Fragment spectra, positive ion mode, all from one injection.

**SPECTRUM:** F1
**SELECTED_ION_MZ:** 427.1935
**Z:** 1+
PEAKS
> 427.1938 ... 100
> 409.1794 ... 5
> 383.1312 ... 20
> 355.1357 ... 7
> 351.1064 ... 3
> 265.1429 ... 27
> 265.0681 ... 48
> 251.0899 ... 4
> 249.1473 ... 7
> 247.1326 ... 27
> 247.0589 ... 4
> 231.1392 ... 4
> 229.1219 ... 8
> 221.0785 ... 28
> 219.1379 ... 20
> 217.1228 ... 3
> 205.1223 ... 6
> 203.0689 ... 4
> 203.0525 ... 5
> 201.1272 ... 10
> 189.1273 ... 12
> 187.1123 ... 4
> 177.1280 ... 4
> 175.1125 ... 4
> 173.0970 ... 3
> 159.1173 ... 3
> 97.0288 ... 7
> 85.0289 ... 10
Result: Ion formula probably C19H32NaO9+. Estimated probability 0.77. Retention 3.1 min.
Assigned peaks: m/z 85.0289 C4H5O2+; m/z 97.0288 C5H5O2+; m/z 159.1173 C12H15+; m/z 173.0970 C12H13O+; m/z 175.1125 C12H15O+; m/z 177.1280 C12H17O+; m/z 187.1123 C13H15O+; m/z 189.1273 C13H17O+; m/z 201.1272 C14H17O+; m/z 203.0525 C6H12NaO6+; m/z 203.0689 C10H12NaO3+; m/z 205.1223 C13H17O2+; m/z 217.1228 C14H17O2+; m/z 219.1379 C14H19O2+; m/z 221.0785 C10H14NaO4+; m/z 229.1219 C15H17O2+; m/z 231.1392 C15H19O2+; m/z 249.1473 C13H22NaO3+; m/z 251.0899 C11H16NaO5+; m/z 265.0681 C11H14NaO6+; m/z 265.1429 C15H21O4+; m/z 383.1312 C16H24NaO9+ loss of C3H8; m/z 427.1938 C19H32NaO9+ (precursor)

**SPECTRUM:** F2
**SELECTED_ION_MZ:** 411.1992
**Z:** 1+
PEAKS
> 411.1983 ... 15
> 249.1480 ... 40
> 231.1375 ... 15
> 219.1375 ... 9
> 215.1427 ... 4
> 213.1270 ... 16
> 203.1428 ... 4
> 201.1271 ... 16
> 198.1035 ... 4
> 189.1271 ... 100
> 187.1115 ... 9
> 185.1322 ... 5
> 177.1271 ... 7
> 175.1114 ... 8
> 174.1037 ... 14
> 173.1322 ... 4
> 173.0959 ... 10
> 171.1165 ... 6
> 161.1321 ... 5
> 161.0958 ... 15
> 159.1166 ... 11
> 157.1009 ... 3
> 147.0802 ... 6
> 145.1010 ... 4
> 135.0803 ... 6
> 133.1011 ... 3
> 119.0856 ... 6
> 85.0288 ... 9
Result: Ion C21H31O8+, likely [M+H]+ of C21H30O8; structure open. Estimated probability 0.77. Retention 3.1 min.
Assigned peaks: m/z 85.0288 C4H5O2+; m/z 119.0856 C9H11+; m/z 135.0803 C9H11O+; m/z 147.0802 C10H11O+; m/z 159.1166 C12H15+; m/z 161.0958 C11H13O+; m/z 161.1321 C12H17+; m/z 171.1165 C13H15+; m/z 173.0959 C12H13O+; m/z 174.1037 C12H14O+•; m/z 175.1114 C12H15O+; m/z 177.1271 C12H17O+; m/z 185.1322 C14H17+; m/z 187.1115 C13H15O+; m/z 189.1271 C13H17O+; m/z 201.1271 C14H17O+; m/z 203.1428 C14H19O+; m/z 213.1270 C15H17O+; m/z 215.1427 C15H19O+; m/z 219.1375 C14H19O2+; m/z 231.1375 C15H19O2+; m/z 249.1480 C15H21O3+; m/z 411.1983 C21H31O8+ (precursor)

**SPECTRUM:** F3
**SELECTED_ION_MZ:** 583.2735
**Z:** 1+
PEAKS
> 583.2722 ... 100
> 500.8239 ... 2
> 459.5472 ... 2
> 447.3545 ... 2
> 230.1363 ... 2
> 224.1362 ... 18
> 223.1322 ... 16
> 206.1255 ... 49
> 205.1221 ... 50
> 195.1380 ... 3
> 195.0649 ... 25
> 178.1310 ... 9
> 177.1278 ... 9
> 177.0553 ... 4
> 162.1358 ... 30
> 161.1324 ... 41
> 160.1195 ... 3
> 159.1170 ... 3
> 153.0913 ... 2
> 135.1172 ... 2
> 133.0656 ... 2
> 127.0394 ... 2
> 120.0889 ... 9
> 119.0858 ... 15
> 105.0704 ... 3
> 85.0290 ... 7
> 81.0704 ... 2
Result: Ion formula probably C27H44NaO12+. This ion alone may not settle the call. Estimated probability 0.68. Retention 3.1 min.
Assigned peaks: m/z 85.0290 C4H5O2+; m/z 105.0704 C8H9+; m/z 119.0858 C9H11+; m/z 127.0394 C6H7O3+; m/z 133.0656 C9H9O+; m/z 159.1170 C12H15+; m/z 161.1324 C12H17+; m/z 177.0553 C10H9O3+; m/z 177.1278 C12H17O+; m/z 195.0649 C10H11O4+; m/z 195.1380 C12H19O2+; m/z 205.1221 C13H17O2+; m/z 583.2722 C27H44NaO12+ (precursor)

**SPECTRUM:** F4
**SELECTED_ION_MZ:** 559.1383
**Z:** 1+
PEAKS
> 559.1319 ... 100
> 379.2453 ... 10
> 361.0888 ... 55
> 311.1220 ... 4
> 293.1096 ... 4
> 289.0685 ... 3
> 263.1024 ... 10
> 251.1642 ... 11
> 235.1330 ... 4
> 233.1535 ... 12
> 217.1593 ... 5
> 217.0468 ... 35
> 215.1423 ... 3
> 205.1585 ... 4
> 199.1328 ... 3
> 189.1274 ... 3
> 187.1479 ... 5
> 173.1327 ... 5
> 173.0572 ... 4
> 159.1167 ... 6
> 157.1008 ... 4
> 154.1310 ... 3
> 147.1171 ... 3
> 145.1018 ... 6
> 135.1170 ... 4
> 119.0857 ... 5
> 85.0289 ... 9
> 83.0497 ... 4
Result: Low-mass fragments fit 173.1327 C13H17+, 159.1167 C12H15+, 147.1171 C11H15+, 145.1018 C11H13+, 135.1170 C10H15+, 119.0857 C9H11+, 85.0289 C4H5O2+, 83.0497 C5H7O+. Retention 3.1 min.

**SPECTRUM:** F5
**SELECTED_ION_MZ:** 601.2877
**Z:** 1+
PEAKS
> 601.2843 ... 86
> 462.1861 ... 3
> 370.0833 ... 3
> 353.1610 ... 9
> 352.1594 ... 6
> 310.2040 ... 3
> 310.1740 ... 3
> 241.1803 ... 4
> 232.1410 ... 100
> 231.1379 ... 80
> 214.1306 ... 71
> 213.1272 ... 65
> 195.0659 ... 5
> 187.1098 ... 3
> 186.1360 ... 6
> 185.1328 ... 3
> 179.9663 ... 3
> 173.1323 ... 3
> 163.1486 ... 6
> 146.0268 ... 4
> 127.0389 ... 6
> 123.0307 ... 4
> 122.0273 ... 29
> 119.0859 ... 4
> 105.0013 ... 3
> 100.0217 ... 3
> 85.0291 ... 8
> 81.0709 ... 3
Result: Low-mass fragments fit 163.1486 C12H19+, 127.0389 C6H7O3+, 85.0291 C4H5O2+. Retention 3.1 min.

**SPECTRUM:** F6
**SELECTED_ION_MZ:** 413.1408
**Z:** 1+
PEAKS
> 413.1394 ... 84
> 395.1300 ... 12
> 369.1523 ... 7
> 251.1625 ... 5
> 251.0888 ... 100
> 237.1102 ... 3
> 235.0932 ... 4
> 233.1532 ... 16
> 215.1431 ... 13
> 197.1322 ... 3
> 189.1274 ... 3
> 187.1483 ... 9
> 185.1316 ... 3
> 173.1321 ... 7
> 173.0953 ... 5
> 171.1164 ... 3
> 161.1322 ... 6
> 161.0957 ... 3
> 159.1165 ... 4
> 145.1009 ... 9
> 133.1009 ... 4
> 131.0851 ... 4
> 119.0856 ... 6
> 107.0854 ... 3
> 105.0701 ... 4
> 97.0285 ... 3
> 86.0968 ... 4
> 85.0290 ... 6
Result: Losses from the precursor: C6H10O5 to 251.0888. Low-mass fragments fit 161.1322 C12H17+, 145.1009 C11H13+, 119.0856 C9H11+, 85.0290 C4H5O2+. Retention 3.1 min.

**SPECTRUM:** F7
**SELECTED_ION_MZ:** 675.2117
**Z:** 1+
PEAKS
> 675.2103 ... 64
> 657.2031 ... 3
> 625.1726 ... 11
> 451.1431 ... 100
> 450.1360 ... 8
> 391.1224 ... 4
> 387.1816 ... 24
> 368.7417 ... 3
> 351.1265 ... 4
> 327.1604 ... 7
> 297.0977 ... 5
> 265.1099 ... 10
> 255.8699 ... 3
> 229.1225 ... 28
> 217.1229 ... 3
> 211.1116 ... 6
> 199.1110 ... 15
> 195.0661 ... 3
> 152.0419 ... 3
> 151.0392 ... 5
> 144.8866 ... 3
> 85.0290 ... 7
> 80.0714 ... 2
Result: Low-mass fragments fit 85.0290 C4H5O2+. Retention 3.2 min.

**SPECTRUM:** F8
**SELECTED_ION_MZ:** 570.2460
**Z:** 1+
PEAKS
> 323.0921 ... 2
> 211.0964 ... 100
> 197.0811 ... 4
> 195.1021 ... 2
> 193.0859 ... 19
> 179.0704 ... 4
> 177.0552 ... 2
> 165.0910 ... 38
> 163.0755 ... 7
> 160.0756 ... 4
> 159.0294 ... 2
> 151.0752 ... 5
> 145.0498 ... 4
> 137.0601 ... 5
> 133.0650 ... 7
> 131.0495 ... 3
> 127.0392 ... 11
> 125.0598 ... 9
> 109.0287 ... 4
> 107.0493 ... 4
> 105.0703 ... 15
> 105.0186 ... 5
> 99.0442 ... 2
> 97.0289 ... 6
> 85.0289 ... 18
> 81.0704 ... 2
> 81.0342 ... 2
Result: Formula candidates: C32H37NNaO7+ (score 0.09, explains 100%). Low-mass fragments fit 127.0392 C6H7O3+, 125.0598 C7H9O2+, 105.0703 C8H9+, 105.0186 C3H5O4+, 97.0289 C5H5O2+, 85.0289 C4H5O2+. Retention 3.1 min.

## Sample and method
Source: Stachytarpheta cayennensis
Instrument: Q Exactive
Sample metadata: material: plant; latitude and longitude as deposited: 21.63 N, 158.05 W; method: C18 reverse phase, positive mode, Q Exactive; extract: methanol-water (4:1)
Study: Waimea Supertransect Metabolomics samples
